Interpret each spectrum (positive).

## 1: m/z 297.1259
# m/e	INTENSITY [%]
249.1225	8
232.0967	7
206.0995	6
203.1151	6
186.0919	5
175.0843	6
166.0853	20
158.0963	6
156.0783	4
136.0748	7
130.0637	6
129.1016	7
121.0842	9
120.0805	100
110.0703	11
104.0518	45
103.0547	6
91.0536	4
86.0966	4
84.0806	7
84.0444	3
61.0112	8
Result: Tentatively H-Met-Phe-OH, CSCCC(N)C(=O)NC(Cc1ccccc1)C(=O)O or a related isomer (C14H20N2O3S, [M+H]+). Class: Carboxylic acids and derivatives. (p = 0.65). Elutes at 165 s.
Structure candidates for C14H20N2O3S [M+H]+, most likely first: H-Met-Phe-OH, CSCCC(N)C(=O)NC(Cc1ccccc1)C(=O)O, p=0.65 | other, p=0.35
Peak assignments: 61.0112 = C2H5S+ | 84.0806 = C5H10N+ | 91.0536 = C7H7+ | 103.0547 = C8H7+ (C6H14N2O3S lost) | 104.0518 = C4H10NS+ (C10H11NO3 lost) | 136.0748 = C8H10NO+ (C6H11NO2S lost) | 158.0963 = C11H12N+ (C3H9NO3S lost) | 166.0853 = C9H12NO2+ (C5H9NOS lost) | 186.0919 = C12H12NO+ (C2H9NO2S lost) | 206.0995 = C12H16NS+ (C2H5NO3 lost) | 232.0967 = C13H14NO3+ (CH7NS lost) | 249.1225 = C13H17N2O3+ (CH4S lost)

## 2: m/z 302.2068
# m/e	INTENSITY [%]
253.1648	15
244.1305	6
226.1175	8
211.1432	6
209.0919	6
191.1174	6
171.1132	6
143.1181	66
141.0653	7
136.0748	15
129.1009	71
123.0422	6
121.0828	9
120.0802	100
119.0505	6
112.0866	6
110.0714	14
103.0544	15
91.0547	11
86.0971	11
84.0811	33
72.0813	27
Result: Ion formula probably C14H28N3O4+. (p = 0.52). Elutes at 150 s.
Structure candidates for C14H27N3O4 [M+H]+, most likely first: Gly-Ile-Ile, CCC(C)C(NC(=O)C(NC(=O)CN)C(C)CC)C(=O)O, p=0.08 | Ala-Val-Leu, CC(C)CC(NC(=O)C(NC(=O)C(C)N)C(C)C)C(=O)O, p=0.05 | Ala-Val-Ile, CCC(C)C(NC(=O)C(NC(=O)C(C)N)C(C)C)C(=O)O, p=0.05 | Gly-Leu-Ile, CCC(C)C(NC(=O)C(CC(C)C)NC(=O)CN)C(=O)O, p=0.05 | Gly-Ile-Leu, CCC(C)C(NC(=O)CN)C(=O)NC(CC(C)C)C(=O)O, p=0.05 | other, p=0.72
Peak assignments: 72.0813 = C4H10N+ | 84.0811 = C5H10N+ | 86.0971 = C5H12N+ | 91.0547 = C7H7+ | 103.0544 = C8H7+ (C6H21N3O4 lost) | 110.0714 = C5H8N3+ (C9H20O4 lost) | 112.0866 = C5H10N3+ (C9H18O4 lost) | 136.0748 = C8H10NO+ (C6H18N2O3 lost) | 141.0653 = C6H9N2O2+ (C8H19NO2 lost) | 143.1181 = C7H15N2O+ (C7H13NO3 lost) | 171.1132 = C8H15N2O2+ (C6H13NO2 lost) | 191.1174 = C11H15N2O+ (C3H13NO3 lost) | 211.1432 = C11H19N2O2+ (C3H9NO2 lost) | 244.1305 = C10H18N3O4+ (C4H10 lost)

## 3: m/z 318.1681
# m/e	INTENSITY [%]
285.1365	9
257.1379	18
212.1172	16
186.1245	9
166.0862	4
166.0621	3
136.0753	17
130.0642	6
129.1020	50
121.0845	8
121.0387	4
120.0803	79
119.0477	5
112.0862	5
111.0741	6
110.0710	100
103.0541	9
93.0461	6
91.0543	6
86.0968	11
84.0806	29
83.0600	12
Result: Small ions: 112.0862 C5H10N3+, 103.0541 C8H7+, 91.0543 C7H7+, 86.0968 C5H12N+, 84.0806 C5H10N+, 83.0600 C4H7N2+. Often a marker: 84.0806 (lysine or pipecolate immonium); isomers are possible. No confident formula. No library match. Elutes at 159 s.

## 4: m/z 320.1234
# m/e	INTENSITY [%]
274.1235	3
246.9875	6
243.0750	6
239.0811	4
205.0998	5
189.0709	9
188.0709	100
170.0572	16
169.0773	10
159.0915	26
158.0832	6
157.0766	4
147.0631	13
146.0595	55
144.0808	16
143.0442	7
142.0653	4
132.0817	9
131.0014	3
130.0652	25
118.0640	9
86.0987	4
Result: Tentatively aspartyltryptophan, NC(CC(=O)O)C(=O)NC(Cc1c[nH]c2ccccc12)C(=O)O or a related isomer (C15H17N3O5, [M+H]+). Class: Carboxylic acids and derivatives. (p = 0.62). Elutes at 117 s.
Structure candidates for C15H17N3O5 [M+H]+, most likely first: aspartyltryptophan, NC(CC(=O)O)C(=O)NC(Cc1c[nH]c2ccccc12)C(=O)O, p=0.62 | NC(CC(=O)NC(Cc1c[nH]c2ccccc12)C(=O)O)C(=O)O, p=0.04 | other, p=0.34
Peak assignments: 118.0640 = C8H8N+ | 130.0652 = C9H8N+ (C6H10N2O5 lost) | 132.0817 = C9H10N+ (C6H8N2O5 lost) | 143.0442 = C5H7N2O3+ (C10H11NO2 lost) | 144.0808 = C10H10N+ (C5H8N2O5 lost) | 146.0595 = C9H8NO+ (C6H10N2O4 lost) | 157.0766 = C10H9N2+ (C5H9NO5 lost) | 159.0915 = C10H11N2+ (C5H7NO5 lost) | 170.0572 = C8H10O4+• | 188.0709 = C11H10NO2+ (C4H8N2O3 lost) | 243.0750 = C13H11N2O3+ (C2H7NO2 lost)

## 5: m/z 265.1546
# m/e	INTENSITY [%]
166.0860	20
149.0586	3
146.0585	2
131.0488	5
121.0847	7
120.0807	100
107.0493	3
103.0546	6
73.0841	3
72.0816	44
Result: C14H21N2O3+; most likely C14H20N2O3 as [M+H]+. No structure assigned. Class: Carboxylic acids and derivatives. (p = 1.00). Elutes at 133 s.
Structure candidates for C14H20N2O3 [M+H]+, most likely first: Valylphenylalanine, CC(C)C(N)C(=O)NC(Cc1ccccc1)C(=O)O, p=0.10 | other, p=0.90
Peak assignments: 72.0816 = C4H10N+ (C10H11NO3 lost) | 103.0546 = C8H7+ (C6H14N2O3 lost) | 131.0488 = C9H7O+ (C5H14N2O2 lost) | 166.0860 = C9H12NO2+ (C5H9NO lost)

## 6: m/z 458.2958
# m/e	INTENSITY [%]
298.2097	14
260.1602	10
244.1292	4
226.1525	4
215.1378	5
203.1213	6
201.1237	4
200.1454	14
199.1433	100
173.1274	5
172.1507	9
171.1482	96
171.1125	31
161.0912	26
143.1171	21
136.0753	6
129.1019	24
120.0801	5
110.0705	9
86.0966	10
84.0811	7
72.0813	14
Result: Ion formula probably C21H40N5O6+. (p = 0.51). Elutes at 160 s.
Structure candidates for C21H39N5O6 [M+H]+, most likely first: CC(NC(=O)C(C)NC(=O)C(NC(=O)C(NC(=O)C(N)C(C)C)C(C)C)C(C)C)C(=O)O (in silico), p=0.13 | other, p=0.87
Peak assignments: 72.0813 = C4H10N+ | 84.0811 = C5H10N+ | 86.0966 = C5H12N+ | 110.0705 = C5H8N3+ | 136.0753 = C8H10NO+ | 143.1171 = C7H15N2O+ | 161.0912 = C6H13N2O3+ | 171.1125 = C8H15N2O2+ | 171.1482 = C9H19N2O+ | 173.1274 = C8H17N2O2+ | 199.1433 = C10H19N2O2+ | 215.1378 = C10H19N2O3+ | 260.1602 = C11H22N3O4+ (C10H18N2O2 lost) | 298.2097 = C10H28N5O5+ (C11H12O lost)

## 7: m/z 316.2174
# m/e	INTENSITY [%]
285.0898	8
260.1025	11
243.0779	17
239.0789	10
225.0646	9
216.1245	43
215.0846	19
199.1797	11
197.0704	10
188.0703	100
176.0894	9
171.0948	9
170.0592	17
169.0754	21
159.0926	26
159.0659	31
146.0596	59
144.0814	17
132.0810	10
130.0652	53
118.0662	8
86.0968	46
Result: Small ions: 86.0968 C5H12N+. Often a marker: 86.0968 (leucine or isoleucine immonium); isomers are possible. No confident formula. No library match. Elutes at 101 s.

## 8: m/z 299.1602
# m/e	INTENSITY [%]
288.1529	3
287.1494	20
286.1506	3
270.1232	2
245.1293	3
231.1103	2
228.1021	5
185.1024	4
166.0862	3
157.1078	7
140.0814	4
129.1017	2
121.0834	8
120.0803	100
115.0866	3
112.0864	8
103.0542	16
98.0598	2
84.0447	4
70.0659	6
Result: Small ions: 103.0542 C8H7+, 70.0659 C4H8N+. No confident formula. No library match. Elutes at 163 s.

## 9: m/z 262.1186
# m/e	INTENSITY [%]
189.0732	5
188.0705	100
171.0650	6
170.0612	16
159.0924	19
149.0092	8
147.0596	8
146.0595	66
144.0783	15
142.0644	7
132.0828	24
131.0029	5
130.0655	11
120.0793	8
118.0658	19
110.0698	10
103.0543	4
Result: Likely Glycyl-tryptophan, NCC(=O)NC(Cc1c[nH]c2ccccc12)C(=O)O or a close isomer (C13H15N3O3, [M+H]+). Class: Carboxylic acids and derivatives. (p = 0.71). Elutes at 102 s.
Structure candidates for C13H15N3O3 [M+H]+, most likely first: Glycyl-tryptophan, NCC(=O)NC(Cc1c[nH]c2ccccc12)C(=O)O, p=0.71 | other, p=0.29
Peak assignments: 103.0543 = C8H7+ (C5H9N3O3 lost) | 118.0658 = C8H8N+ (C5H8N2O3 lost) | 130.0655 = C9H8N+ (C4H8N2O3 lost) | 142.0644 = C10H8N+ (C3H8N2O3 lost) | 146.0595 = C9H8NO+ (C4H8N2O2 lost) | 159.0924 = C10H11N2+ (C3H5NO3 lost) | 188.0705 = C11H10NO2+ (C2H6N2O lost)

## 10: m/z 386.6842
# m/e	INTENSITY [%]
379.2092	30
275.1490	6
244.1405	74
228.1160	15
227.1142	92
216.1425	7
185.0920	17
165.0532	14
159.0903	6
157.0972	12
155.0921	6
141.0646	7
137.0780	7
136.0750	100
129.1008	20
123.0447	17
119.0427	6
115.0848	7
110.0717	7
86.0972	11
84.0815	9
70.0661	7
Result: Small ions: 123.0447 C7H7O2+, 86.0972 C5H12N+, 84.0815 C5H10N+, 70.0661 C4H8N+. No confident formula. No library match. Elutes at 153 s.

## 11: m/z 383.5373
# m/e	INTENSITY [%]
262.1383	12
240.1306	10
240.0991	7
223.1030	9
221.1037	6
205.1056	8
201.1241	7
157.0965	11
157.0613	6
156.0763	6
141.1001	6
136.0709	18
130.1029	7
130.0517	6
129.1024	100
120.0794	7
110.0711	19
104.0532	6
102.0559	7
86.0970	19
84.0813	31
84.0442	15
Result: Small ions: 102.0559 C4H8NO2+, 86.0970 C5H12N+, 84.0813 C5H10N+, 84.0442 C4H6NO+. Often a marker: 86.0970 (leucine or isoleucine immonium), 84.0813 (lysine or pipecolate immonium), 84.0442 (glutamate or glutamine fragment); isomers are possible. No confident formula. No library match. Elutes at 150 s.

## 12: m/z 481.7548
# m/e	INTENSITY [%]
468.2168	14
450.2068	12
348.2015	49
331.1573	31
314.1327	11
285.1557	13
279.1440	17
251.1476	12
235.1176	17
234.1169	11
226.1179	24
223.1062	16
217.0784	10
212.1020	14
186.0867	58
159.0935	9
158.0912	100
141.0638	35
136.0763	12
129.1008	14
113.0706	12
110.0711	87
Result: Small ions: 136.0763 C8H10NO+, 113.0706 C5H9N2O+. No confident formula. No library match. Elutes at 162 s.

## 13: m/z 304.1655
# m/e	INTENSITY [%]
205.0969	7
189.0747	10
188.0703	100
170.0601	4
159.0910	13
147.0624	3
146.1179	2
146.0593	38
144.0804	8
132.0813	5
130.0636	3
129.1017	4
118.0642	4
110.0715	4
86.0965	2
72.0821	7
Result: Tentatively Val-trp, CC(C)C(N)C(=O)NC(Cc1c[nH]c2ccccc12)C(=O)O or a related isomer (C16H21N3O3, [M+H]+). Class: Carboxylic acids and derivatives. (p = 0.62). Elutes at 156 s.
Structure candidates for C16H21N3O3 [M+H]+, most likely first: Val-trp, CC(C)C(N)C(=O)NC(Cc1c[nH]c2ccccc12)C(=O)O, p=0.62 | 2-(2-aminopentanoylamino)-3-(1H-indol-3-yl)propanoic acid, CCCC(N)C(=O)NC(Cc1c[nH]c2ccccc12)C(=O)O, p=0.07 | tryptophylvaline, CC(C)C(NC(=O)C(N)Cc1c[nH]c2ccccc12)C(=O)O, p=0.04 | other, p=0.27
Peak assignments: 132.0813 = C9H10N+ (C7H12N2O3 lost) | 144.0804 = C10H10N+ (C6H12N2O3 lost) | 146.0593 = C9H8NO+ (C7H14N2O2 lost) | 159.0910 = C10H11N2+ (C6H11NO3 lost) | 188.0703 = C11H10NO2+ (C5H12N2O lost) | 205.0969 = C11H13N2O2+ (C5H9NO lost)

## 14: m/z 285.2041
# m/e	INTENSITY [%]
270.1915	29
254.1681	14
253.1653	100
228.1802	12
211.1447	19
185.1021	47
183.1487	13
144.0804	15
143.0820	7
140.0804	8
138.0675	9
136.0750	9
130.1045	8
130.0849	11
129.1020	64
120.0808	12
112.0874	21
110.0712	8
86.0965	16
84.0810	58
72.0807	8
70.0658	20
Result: Small ions: 86.0965 C5H12N+, 84.0810 C5H10N+, 72.0807 C4H10N+, 70.0658 C4H8N+. Often a marker: 86.0965 (leucine or isoleucine immonium), 84.0810 (lysine or pipecolate immonium), 70.0658 (proline immonium); isomers are possible. No confident formula. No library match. Elutes at 158 s.

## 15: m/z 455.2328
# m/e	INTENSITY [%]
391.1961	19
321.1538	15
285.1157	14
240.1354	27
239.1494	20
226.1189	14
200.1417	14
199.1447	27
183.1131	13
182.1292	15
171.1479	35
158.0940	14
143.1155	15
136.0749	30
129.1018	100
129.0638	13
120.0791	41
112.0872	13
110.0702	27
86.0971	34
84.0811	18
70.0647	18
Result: Small ions: 86.0971 C5H12N+, 84.0811 C5H10N+, 70.0647 C4H8N+. Often a marker: 86.0971 (leucine or isoleucine immonium), 84.0811 (lysine or pipecolate immonium), 70.0647 (proline immonium); isomers are possible. No confident formula. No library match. Elutes at 158 s.

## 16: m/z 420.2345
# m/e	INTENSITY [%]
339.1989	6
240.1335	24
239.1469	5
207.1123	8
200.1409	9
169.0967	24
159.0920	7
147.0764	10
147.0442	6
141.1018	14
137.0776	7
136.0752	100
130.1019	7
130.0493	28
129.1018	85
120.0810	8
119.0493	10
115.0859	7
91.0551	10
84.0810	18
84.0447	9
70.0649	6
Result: Small ions: 130.0493 C5H8NO3+, 115.0859 C5H11N2O+, 91.0551 C7H7+, 84.0810 C5H10N+, 84.0447 C4H6NO+, 70.0649 C4H8N+. Often a marker: 84.0810 (lysine or pipecolate immonium); isomers are possible. No confident formula. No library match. Elutes at 147 s.

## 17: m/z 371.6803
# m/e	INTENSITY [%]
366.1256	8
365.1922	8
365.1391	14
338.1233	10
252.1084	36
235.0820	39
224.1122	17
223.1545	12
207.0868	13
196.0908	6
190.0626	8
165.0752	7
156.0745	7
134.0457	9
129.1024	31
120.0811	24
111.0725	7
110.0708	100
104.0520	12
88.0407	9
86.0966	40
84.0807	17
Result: Small ions: 86.0966 C5H12N+, 84.0807 C5H10N+. Often a marker: 86.0966 (leucine or isoleucine immonium), 84.0807 (lysine or pipecolate immonium); isomers are possible. No confident formula. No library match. Elutes at 166 s.

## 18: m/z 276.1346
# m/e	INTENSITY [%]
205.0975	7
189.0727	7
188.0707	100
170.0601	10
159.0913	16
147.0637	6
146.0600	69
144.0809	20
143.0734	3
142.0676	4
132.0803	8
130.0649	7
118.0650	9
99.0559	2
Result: Likely Alanyl-tryptophan, CC(N)C(=O)NC(Cc1c[nH]c2ccccc12)C(=O)O or a close isomer (C14H17N3O3, [M+H]+). Class: Carboxylic acids and derivatives. (p = 0.71). Elutes at 107 s.
Structure candidates for C14H17N3O3 [M+H]+, most likely first: Alanyl-tryptophan, CC(N)C(=O)NC(Cc1c[nH]c2ccccc12)C(=O)O, p=0.71 | other, p=0.29
Peak assignments: 118.0650 = C8H8N+ (C6H10N2O3 lost) | 130.0649 = C9H8N+ (C5H10N2O3 lost) | 132.0803 = C9H10N+ (C5H8N2O3 lost) | 144.0809 = C10H10N+ (C4H8N2O3 lost) | 146.0600 = C9H8NO+ (C5H10N2O2 lost) | 159.0913 = C10H11N2+ (C4H7NO3 lost) | 170.0601 = C11H8NO+ (C3H10N2O2 lost) | 188.0707 = C11H10NO2+ (C3H8N2O lost) | 205.0975 = C11H13N2O2+ (C3H5NO lost)

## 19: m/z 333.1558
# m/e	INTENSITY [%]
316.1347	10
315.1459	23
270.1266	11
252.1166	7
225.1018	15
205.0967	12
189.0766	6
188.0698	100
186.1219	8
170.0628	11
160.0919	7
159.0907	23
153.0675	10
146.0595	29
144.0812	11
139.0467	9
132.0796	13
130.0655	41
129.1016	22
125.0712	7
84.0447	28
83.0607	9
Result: Tentatively Glutaminyl-tryptophan, NC(=O)CCC(N)C(=O)NC(Cc1c[nH]c2ccccc12)C(=O)O or a related isomer (C16H20N4O4, [M+H]+). Class: Carboxylic acids and derivatives. (p = 0.63). Elutes at 106 s.
Structure candidates for C16H20N4O4 [M+H]+, most likely first: Glutaminyl-tryptophan, NC(=O)CCC(N)C(=O)NC(Cc1c[nH]c2ccccc12)C(=O)O, p=0.63 | NC(=O)C(N)CCC(=O)NC(Cc1c[nH]c2ccccc12)C(=O)O, p=0.04 | other, p=0.33
Peak assignments: 83.0607 = C4H7N2+ | 84.0447 = C4H6NO+ | 125.0712 = C6H9N2O+ | 130.0655 = C9H8N+ | 132.0796 = C9H10N+ | 144.0812 = C10H10N+ (C6H11N3O4 lost) | 146.0595 = C9H8NO+ (C7H13N3O3 lost) | 159.0907 = C10H11N2+ (C6H10N2O4 lost) | 188.0698 = C11H10NO2+ (C5H11N3O2 lost) | 189.0766 = C9H9N4O+ (C7H12O3 lost) | 205.0967 = C11H13N2O2+ (C5H8N2O2 lost) | 225.1018 = C14H13N2O+ (C2H8N2O3 lost) | 315.1459 = C16H19N4O3+ (H2O lost)

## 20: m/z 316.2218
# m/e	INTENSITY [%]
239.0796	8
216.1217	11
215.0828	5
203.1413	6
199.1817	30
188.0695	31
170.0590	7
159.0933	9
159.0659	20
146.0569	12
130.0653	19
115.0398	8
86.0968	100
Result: Ion formula probably C15H30N3O4+. This spectrum alone may not be enough to confirm it. (p = 0.54). Elutes at 102 s.
Peak assignments: 86.0968 = C5H12N+ | 115.0398 = C5H7O3+ | 130.0653 = C9H8N+ (C6H22N2O4 lost) | 159.0659 = C7H11O4+ (C8H19N3 lost) | 170.0590 = C11H8NO+ (C4H22N2O3 lost) | 216.1217 = C10H18NO4+ (C5H12N2 lost)

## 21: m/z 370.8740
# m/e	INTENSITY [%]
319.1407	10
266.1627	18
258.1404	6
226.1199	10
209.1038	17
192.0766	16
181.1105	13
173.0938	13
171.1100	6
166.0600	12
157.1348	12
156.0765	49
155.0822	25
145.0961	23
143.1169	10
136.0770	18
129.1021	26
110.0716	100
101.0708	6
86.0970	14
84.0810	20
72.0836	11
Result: Small ions: 145.0961 C6H13N2O2+, 101.0708 C4H9N2O+, 86.0970 C5H12N+, 84.0810 C5H10N+. Often a marker: 84.0810 (lysine or pipecolate immonium); isomers are possible. No confident formula. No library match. Elutes at 145 s.

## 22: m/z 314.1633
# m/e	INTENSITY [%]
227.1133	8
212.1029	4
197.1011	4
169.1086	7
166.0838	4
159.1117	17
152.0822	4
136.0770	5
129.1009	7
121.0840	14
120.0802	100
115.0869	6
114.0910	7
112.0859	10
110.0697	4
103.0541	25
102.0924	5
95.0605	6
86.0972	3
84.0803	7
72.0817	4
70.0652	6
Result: Small ions: 115.0869 C5H11N2O+, 103.0541 C8H7+, 95.0605 C5H7N2+, 84.0803 C5H10N+, 70.0652 C4H8N+. No confident formula. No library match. Elutes at 146 s.

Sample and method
Organism or sample type: Mus musculus
MS platform: impact
Preparation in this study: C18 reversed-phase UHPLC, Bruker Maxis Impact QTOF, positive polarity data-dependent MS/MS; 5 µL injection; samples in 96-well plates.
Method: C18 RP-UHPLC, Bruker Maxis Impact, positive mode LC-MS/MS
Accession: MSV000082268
